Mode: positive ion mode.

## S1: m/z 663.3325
55.0546:0.10 C4H7+|67.0545:0.08 C5H7+|81.0701:0.10 C6H9+|83.0493:0.09 C5H7O+|83.0856:0.11 C6H11+|93.0700:0.11 C7H9+|95.0855:0.10 C7H11+|97.1012:0.24 C7H13+|107.0855:0.13 C8H11+|125.0959:0.40|135.0807:0.04|139.0752:0.13 C8H11O2+|153.0914:0.08 C9H13O2+|163.1120:0.15 C11H15O+|171.1021:0.06 C9H15O3+|189.1122:0.16 C9H17O4+|211.0939:0.21 C9H16NaO4+|227.1276:0.46 C12H19O4+|249.1096:1.00 C12H18NaO4+|437.2151:0.13 C21H34NaO8+|475.2291:0.24 C24H36NaO8+|663.3326:0.39 C33H52NaO12+ precursor
Annotation: Best ion formula, uncertain: C33H52NaO12+. This ion alone may not settle the call. Elutes at 358 s.

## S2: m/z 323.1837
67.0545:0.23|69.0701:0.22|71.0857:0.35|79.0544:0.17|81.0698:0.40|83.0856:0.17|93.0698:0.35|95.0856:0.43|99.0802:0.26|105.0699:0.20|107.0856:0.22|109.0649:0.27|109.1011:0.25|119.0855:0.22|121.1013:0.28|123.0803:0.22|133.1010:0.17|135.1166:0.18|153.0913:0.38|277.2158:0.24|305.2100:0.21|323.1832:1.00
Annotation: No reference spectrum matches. Formula candidates: C18H27O5+ (91% of fragment height). Assuming C18H27O5+: fragment formulas: 153.0913 C9H13O2+, 135.1166 C10H15+, 119.0855 C9H11+, 109.1011 C8H13+, 109.0649 C7H9O+, 107.0856 C8H11+, 105.0699 C8H9+, 99.0802 C6H11O+, 95.0856 C7H11+, 93.0698 C7H9+, 83.0856 C6H11+, 81.0698 C6H9+, 79.0544 C6H7+, 71.0857 C5H11+, 69.0701 C5H9+, 67.0545 C5H7+. Elutes at 355 s.

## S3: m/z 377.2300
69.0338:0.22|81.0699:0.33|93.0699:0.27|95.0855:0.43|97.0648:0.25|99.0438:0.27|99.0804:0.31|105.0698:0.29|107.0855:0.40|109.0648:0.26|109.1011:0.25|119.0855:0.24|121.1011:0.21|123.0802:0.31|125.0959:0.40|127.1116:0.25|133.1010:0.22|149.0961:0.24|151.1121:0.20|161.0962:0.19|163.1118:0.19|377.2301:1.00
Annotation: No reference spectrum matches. Formula candidates: C20H34NaO5+ (100% of fragment height). Low-mass fragments fit 163.1118 C11H15O+, 151.1121 C10H15O+, 149.0961 C10H13O+, 127.1116 C8H15O+, 119.0855 C9H11+, 109.1011 C8H13+, 109.0648 C7H9O+, 107.0855 C8H11+, 105.0698 C8H9+, 99.0804 C6H11O+, 99.0438 C5H7O2+, 97.0648 C6H9O+, 95.0855 C7H11+, 93.0699 C7H9+, 81.0699 C6H9+, 69.0338 C4H5O+. Elutes at 360 s.

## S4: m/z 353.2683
67.0545:0.66 C5H7+|79.0543:0.29 C6H7+|81.0700:0.89 C6H9+|93.0699:0.60 C7H9+|95.0854:0.78 C7H11+|107.0854:0.50 C8H11+|109.1011:0.39 C8H13+|121.1011:0.51|123.1167:0.20 C9H15+|131.0854:0.33 C10H11+|133.1011:0.19|135.1167:0.42 C10H15+|145.1011:0.23 C11H13+|147.1167:0.22 C11H15+|149.1324:0.39 C11H17+|159.1168:0.21 C12H15+|161.1323:0.20 C12H17+|163.1481:0.29 C12H19+|173.1323:0.31 C13H17+|187.1481:0.20 C14H19+|243.2105:0.41 C18H27+|261.2209:1.00 C18H29O+
Annotation: A weak lead: MG 18:3, C21H36O4, [M+H]+. Elutes at 354 s.

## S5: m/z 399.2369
55.0547:0.20 C4H7+|67.0545:0.76 C5H7+|69.0338:0.07 C4H5O+|69.0701:0.07 C5H9+|79.0544:0.08 C6H7+|81.0700:0.15 C6H9+|83.0856:0.27 C6H11+|93.0698:0.09 C7H9+|95.0855:0.08 C7H11+|97.1011:0.70 C7H13+|107.0855:0.19 C8H11+|109.1011:1.00 C8H13+|111.0804:0.08 C7H11O+|119.0854:0.09 C9H11+|125.0960:0.69|135.0804:0.08|155.1065:0.08 C9H15O2+|171.1014:0.10 C9H15O3+|173.1172:0.20 C9H17O3+|189.1120:0.47 C9H17O4+|227.1277:0.20 C12H19O4+|399.2378:0.47 C21H35O7+ precursor
Annotation: C21H35O7+; most likely C21H34O7 as [M+H]+. No structure assigned. Elutes at 353 s.

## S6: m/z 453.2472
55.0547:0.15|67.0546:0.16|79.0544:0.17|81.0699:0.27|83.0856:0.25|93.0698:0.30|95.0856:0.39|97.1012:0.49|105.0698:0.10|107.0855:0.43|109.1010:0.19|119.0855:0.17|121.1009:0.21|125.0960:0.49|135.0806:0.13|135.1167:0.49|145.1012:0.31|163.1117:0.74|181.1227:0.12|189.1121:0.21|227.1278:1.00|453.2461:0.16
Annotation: The ion at 227.1278 would be the monomer if this is a proton-bound dimer. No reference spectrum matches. Formula candidates: C24H37O8+ (97% of fragment height). Assuming C24H37O8+: peaks explained: 227.1278 C12H19O4+, 189.1121 C9H17O4+, 181.1227 C11H17O2+, 163.1117 C11H15O+, 145.1012 C11H13+, 135.1167 C10H15+, 119.0855 C9H11+, 109.1010 C8H13+, 107.0855 C8H11+, 105.0698 C8H9+, 97.1012 C7H13+, 95.0856 C7H11+, 93.0698 C7H9+, 83.0856 C6H11+, 81.0699 C6H9+, 79.0544 C6H7+, 67.0546 C5H7+, 55.0547 C4H7+. Elutes at 357 s.

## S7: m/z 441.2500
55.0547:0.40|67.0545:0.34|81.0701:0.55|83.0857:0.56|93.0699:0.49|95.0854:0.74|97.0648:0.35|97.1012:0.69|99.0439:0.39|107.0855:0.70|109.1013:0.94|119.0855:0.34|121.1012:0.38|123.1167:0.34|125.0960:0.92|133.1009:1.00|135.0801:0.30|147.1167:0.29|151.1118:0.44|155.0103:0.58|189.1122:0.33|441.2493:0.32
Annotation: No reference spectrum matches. Formula candidates: C22H38N2O5P+ (100% of fragment height). Low-mass fragments fit 151.1118 C10H15O+, 147.1167 C11H15+, 123.1167 C9H15+, 119.0855 C9H11+, 109.1013 C8H13+, 107.0855 C8H11+, 99.0439 C5H7O2+, 97.1012 C7H13+, 97.0648 C6H9O+, 95.0854 C7H11+, 93.0699 C7H9+, 83.0857 C6H11+, 81.0701 C6H9+, 67.0545 C5H7+, 55.0547 C4H7+. Elutes at 356 s.

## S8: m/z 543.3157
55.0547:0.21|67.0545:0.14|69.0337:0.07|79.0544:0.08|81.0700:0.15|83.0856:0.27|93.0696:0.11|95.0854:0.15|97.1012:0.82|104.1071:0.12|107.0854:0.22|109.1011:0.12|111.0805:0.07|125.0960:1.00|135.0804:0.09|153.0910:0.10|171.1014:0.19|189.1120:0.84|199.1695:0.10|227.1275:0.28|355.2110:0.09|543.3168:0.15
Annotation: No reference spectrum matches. Formula: undetermined. Low-mass fragments fit 171.1014 C9H15O3+, 153.0910 C9H13O2+, 111.0805 C7H11O+, 109.1011 C8H13+, 107.0854 C8H11+, 104.1071 C5H14NO+, 97.1012 C7H13+, 95.0854 C7H11+, 93.0696 C7H9+, 83.0856 C6H11+, 81.0700 C6H9+, 79.0544 C6H7+, 69.0337 C4H5O+, 67.0545 C5H7+. Elutes at 359 s.

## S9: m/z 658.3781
67.0546:0.06 C5H7+|79.0543:0.06 C6H7+|81.0700:0.06 C6H9+|83.0856:0.08 C6H11+|93.0701:0.06 C7H9+|95.0856:0.06 C7H11+|97.1012:0.24 C7H13+|107.0853:0.14 C8H11+|125.0960:0.31|135.0804:0.05|135.1168:0.17 C10H15+|145.1012:0.09 C11H13+|153.0911:0.06 C9H13O2+|163.1116:0.31 C11H15O+|171.1017:0.05 C9H15O3+|189.1120:0.26 C9H17O4+|227.1277:1.00 C12H19O4+|228.1308:0.07|245.1377:0.06 C12H21O5+|397.2225:0.28 C21H33O7+|415.2326:0.10 C21H35O8+|453.2484:0.17 C24H37O8+
Annotation: C33H56NO12+; most likely C33H52O12 as [M+NH4]+. No structure assigned. A better scan would help confirm this. Elutes at 357 s.

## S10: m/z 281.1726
55.0547:0.38 C4H7+|57.0703:0.44 C4H9+|67.0546:0.61 C5H7+|69.0701:0.51 C5H9+|71.0857:0.48 C5H11+|81.0700:1.00 C6H9+|83.0856:0.44 C6H11+|93.0698:0.37 C7H9+|95.0854:1.00 C7H11+|97.1012:0.47 C7H13+|99.0803:0.34 C6H11O+|105.0698:0.40 C8H9+|107.0854:0.41 C8H11+|109.1009:0.60 C8H13+|119.0852:0.30 C9H11+|121.1011:0.38|133.0649:0.32 C9H9O+|133.1010:0.35|137.0957:0.28 C9H13O+|235.0961:0.39|263.2003:0.30|281.1726:0.94 C14H26NaO4+ precursor
Annotation: C14H26NaO4+; most likely C14H26O4 as [M+Na]+. No structure assigned. Elutes at 352 s.
Possible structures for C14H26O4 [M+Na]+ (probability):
  0.17 Tetradecanedioic acid, O=C(O)CCCCCCCCCCCCC(=O)O
  0.83 other

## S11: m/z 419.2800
69.0701:0.16 C5H9+|71.0858:0.15 C5H11+|81.0700:0.42 C6H9+|85.0647:0.14 C5H9O+|93.0699:0.30 C7H9+|95.0856:0.39 C7H11+|99.0803:0.28 C6H11O+|107.0854:0.47 C8H11+|109.0650:0.33 C7H9O+|109.1017:0.13 C8H13+|111.0800:0.14 C7H11O+|121.1011:0.38|123.0805:0.28|125.0959:0.43|133.1011:0.28|135.0802:0.34|149.0960:0.27 C10H13O+|161.0963:0.17 C11H13O+|163.1125:0.14 C11H15O+|165.0910:0.14 C10H13O2+|401.2694:0.24 C25H37O4+|419.2807:1.00 C25H39O5+ precursor
Annotation: Best ion formula, uncertain: C25H39O5+. A better scan would help confirm this. Elutes at 355 s.

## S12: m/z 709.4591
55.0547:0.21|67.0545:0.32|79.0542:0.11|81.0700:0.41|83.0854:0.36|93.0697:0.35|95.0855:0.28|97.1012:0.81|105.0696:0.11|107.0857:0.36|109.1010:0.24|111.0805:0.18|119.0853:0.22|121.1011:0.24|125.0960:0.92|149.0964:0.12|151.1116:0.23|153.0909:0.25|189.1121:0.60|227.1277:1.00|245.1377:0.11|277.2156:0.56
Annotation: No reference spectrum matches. Formula: undetermined. Low-mass fragments fit 153.0909 C9H13O2+, 151.1116 C10H15O+, 149.0964 C10H13O+, 119.0853 C9H11+, 111.0805 C7H11O+, 109.1010 C8H13+, 107.0857 C8H11+, 105.0696 C8H9+, 97.1012 C7H13+, 95.0855 C7H11+, 93.0697 C7H9+, 83.0854 C6H11+, 81.0700 C6H9+, 79.0542 C6H7+, 67.0545 C5H7+. Elutes at 358 s.

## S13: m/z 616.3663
67.0546:0.29 C5H7+|81.0699:0.41 C6H9+|83.0492:0.13 C5H7O+|83.0856:0.29 C6H11+|93.0698:0.40 C7H9+|95.0854:0.39 C7H11+|97.1010:0.64 C7H13+|99.0440:0.16 C5H7O2+|107.0855:0.41 C8H11+|111.0801:0.27 C7H11O+|121.1009:0.14|123.0803:0.77|123.1167:0.29 C9H15+|125.0959:0.95|135.0804:0.29|149.0959:0.14 C10H13O+|153.0913:0.13 C9H13O2+|163.1114:0.15 C11H15O+|189.1121:0.36 C9H17O4+|213.1118:0.13 C11H17O4+|227.1274:1.00 C12H19O4+|411.2361:0.15
Annotation: Best ion formula, uncertain: C31H54NO11+. Elutes at 356 s.

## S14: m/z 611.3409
55.0547:0.34 C4H7+|67.0544:0.41 C5H7+|79.0544:0.26 C6H7+|81.0700:0.46 C6H9+|83.0855:0.46 C6H11+|91.0541:0.34 C7H7+|93.0697:0.36 C7H9+|95.0855:0.34 C7H11+|97.1011:0.77 C7H13+|105.0697:0.30 C8H9+|107.0854:0.67 C8H11+|109.1012:0.49 C8H13+|125.0959:1.00|133.1009:0.81|135.0802:0.21|151.1117:0.58 C10H15O+|153.0909:0.28 C9H13O2+|189.1123:0.65 C9H17O4+|227.1274:0.73 C12H19O4+|245.1381:0.23 C12H21O5+|253.1426:0.19 C14H21O4+|423.2375:0.21 C23H35O7+
Annotation: Best ion formula, uncertain: C32H51O11+. This ion alone may not settle the call. Elutes at 354 s.

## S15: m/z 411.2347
55.0547:0.09 C4H7+|57.0703:0.13 C4H9+|67.0545:0.15 C5H7+|79.0544:0.09 C6H7+|81.0700:0.18 C6H9+|83.0856:0.12 C6H11+|93.0702:0.17 C7H9+|95.0855:0.22 C7H11+|97.1012:0.25 C7H13+|107.0855:0.18 C8H11+|109.1011:0.12 C8H13+|119.0853:0.09 C9H11+|121.1009:0.11|123.0803:0.17|125.0960:0.22|127.1117:0.08 C8H15O+|139.1117:0.07 C9H15O+|145.1009:0.08 C11H13+|189.1119:0.11 C9H17O4+|201.1478:0.22 C11H21O3+|211.0941:0.29 C9H16NaO4+|411.2347:1.00 C20H36NaO7+ precursor
Annotation: Best ion formula, uncertain: C20H36NaO7+. Elutes at 352 s.

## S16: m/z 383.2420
55.0547:0.35 C4H7+|57.0703:0.33 C4H9+|67.0545:0.69 C5H7+|69.0701:0.33 C5H9+|79.0544:0.47 C6H7+|81.0700:0.58 C6H9+|83.0857:0.57 C6H11+|93.0699:0.72 C7H9+|95.0856:0.77 C7H11+|97.1011:0.73 C7H13+|99.0803:0.33 C6H11O+|107.0855:0.47 C8H11+|109.1011:1.00 C8H13+|111.0801:0.39 C7H11O+|119.0858:0.39 C9H11+|121.1009:0.56|125.0959:0.75|137.0958:0.48 C9H13O+|139.1118:0.26 C9H15O+|163.1116:0.35 C11H15O+|189.1118:0.59 C9H17O4+|383.2441:0.98 C21H35O6+ precursor
Annotation: Best ion formula, uncertain: C21H35O6+. Elutes at 357 s.

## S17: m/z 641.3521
67.0545:0.10 C5H7+|79.0543:0.12 C6H7+|81.0699:0.14 C6H9+|83.0857:0.19 C6H11+|93.0698:0.15 C7H9+|95.0855:0.15 C7H11+|97.1012:0.34 C7H13+|107.0855:0.25 C8H11+|109.1010:0.10 C8H13+|121.1013:0.09|125.0960:0.48|133.1009:0.11|135.0807:0.09|135.1166:0.24 C10H15+|145.1013:0.09 C11H13+|163.1116:0.33 C11H15O+|171.1011:0.10 C9H15O3+|189.1119:0.36 C9H17O4+|227.1275:1.00 C12H19O4+|397.2212:0.21 C21H33O7+|415.2338:0.10|453.2470:0.11
Annotation: Best ion formula, uncertain: C31H54NaO12+. This ion alone may not settle the call. Elutes at 358 s.

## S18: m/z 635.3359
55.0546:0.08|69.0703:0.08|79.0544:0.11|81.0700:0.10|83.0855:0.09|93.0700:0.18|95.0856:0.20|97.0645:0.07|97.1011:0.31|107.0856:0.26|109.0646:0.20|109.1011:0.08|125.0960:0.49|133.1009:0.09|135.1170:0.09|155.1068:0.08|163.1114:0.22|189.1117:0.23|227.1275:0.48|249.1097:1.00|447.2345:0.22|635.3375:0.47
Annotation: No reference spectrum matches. Formula: undetermined. Low-mass fragments fit 163.1114 C11H15O+, 155.1068 C9H15O2+, 135.1170 C10H15+, 109.1011 C8H13+, 109.0646 C7H9O+, 107.0856 C8H11+, 97.1011 C7H13+, 97.0645 C6H9O+, 95.0856 C7H11+, 93.0700 C7H9+, 83.0855 C6H11+, 81.0700 C6H9+, 79.0544 C6H7+, 69.0703 C5H9+, 55.0546 C4H7+. Elutes at 353 s.

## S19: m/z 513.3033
67.0547:0.15 C5H7+|69.0702:0.10 C5H9+|71.0857:0.09 C5H11+|81.0699:0.20 C6H9+|83.0856:0.14 C6H11+|93.0699:0.13 C7H9+|95.0857:0.18 C7H11+|97.1012:0.21 C7H13+|99.0440:0.11 C5H7O2+|107.0859:0.17 C8H11+|109.0650:0.08 C7H9O+|109.1012:0.19 C8H13+|111.0802:0.08 C7H11O+|119.0855:0.09 C9H11+|123.0805:0.14|125.0961:0.31|189.1124:0.09 C9H17O4+|211.0940:0.25 C9H16NaO4+|257.1738:0.08 C14H25O4+|467.2614:1.00 C23H40NaO8+|468.2635:0.11|513.3009:0.09 C25H46NaO9+ precursor
Annotation: Best ion formula, uncertain: C25H46NaO9+. Elutes at 353 s.

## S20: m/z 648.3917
55.0547:0.16 C4H7+|67.0545:0.17 C5H7+|79.0544:0.15 C6H7+|83.0854:0.14 C6H11+|93.0698:0.14 C7H9+|95.0855:0.28 C7H11+|97.1010:0.57 C7H13+|107.0854:0.41 C8H11+|109.1010:0.12 C8H13+|111.0803:0.12 C7H11O+|119.0853:0.14 C9H11+|121.1010:0.16|125.0961:0.71|135.1166:0.28 C10H15+|149.0964:0.11 C10H13O+|189.1120:0.59 C9H17O4+|217.1425:0.11 C11H21O4+|227.1275:1.00 C12H19O4+|255.1592:0.12 C14H23O4+|415.2302:0.29|425.2531:0.13 C23H37O7+|443.2626:0.15 C23H39O8+
Annotation: Best ion formula, uncertain: C32H58NO12+. Elutes at 360 s.

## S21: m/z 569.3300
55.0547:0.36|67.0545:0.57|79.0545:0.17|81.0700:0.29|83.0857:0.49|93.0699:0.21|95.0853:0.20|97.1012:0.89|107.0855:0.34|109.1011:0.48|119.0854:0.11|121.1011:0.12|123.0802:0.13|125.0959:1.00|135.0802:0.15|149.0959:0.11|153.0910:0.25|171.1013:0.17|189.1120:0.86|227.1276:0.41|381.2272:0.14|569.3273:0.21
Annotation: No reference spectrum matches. Formula candidates: C30H49O10+ (100% of fragment height). Low-mass fragments fit 171.1013 C9H15O3+, 153.0910 C9H13O2+, 149.0959 C10H13O+, 119.0854 C9H11+, 109.1011 C8H13+, 107.0855 C8H11+, 97.1012 C7H13+, 95.0853 C7H11+, 93.0699 C7H9+, 83.0857 C6H11+, 81.0700 C6H9+, 79.0545 C6H7+, 67.0545 C5H7+, 55.0547 C4H7+. Elutes at 359 s.

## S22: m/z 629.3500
55.0547:0.21 C4H7+|67.0546:0.26 C5H7+|81.0701:0.24 C6H9+|83.0491:0.10 C5H7O+|83.0855:0.22 C6H11+|93.0697:0.22 C7H9+|97.1011:0.35 C7H13+|99.0443:0.18 C5H7O2+|107.0856:0.34 C8H11+|109.1012:0.31 C8H13+|123.0806:0.19|125.0961:0.75|133.1010:0.32|135.1161:0.15 C10H15+|137.0961:0.10 C9H13O+|151.1115:0.27 C10H15O+|153.0904:0.15 C9H13O2+|163.1115:0.20 C11H15O+|189.1115:0.30 C9H17O4+|227.1280:1.00 C12H19O4+|253.1430:0.30 C14H21O4+|423.2354:0.25
Annotation: Best ion formula, uncertain: C32H53O12+. A better scan would help confirm this. Elutes at 354 s.

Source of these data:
Organism or sample type: Homo sapiens
Acquired on: Q Exactive
Preparation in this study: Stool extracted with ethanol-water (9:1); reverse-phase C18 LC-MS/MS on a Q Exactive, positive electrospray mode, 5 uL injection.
This injection: material: stool; treatment: sleep restriction/sleep loss; time: visit 1; extract: ethanol-water (9:1); method: C18 reverse phase, positive mode, Q Exactive
Dataset: ONR Primary - Stool
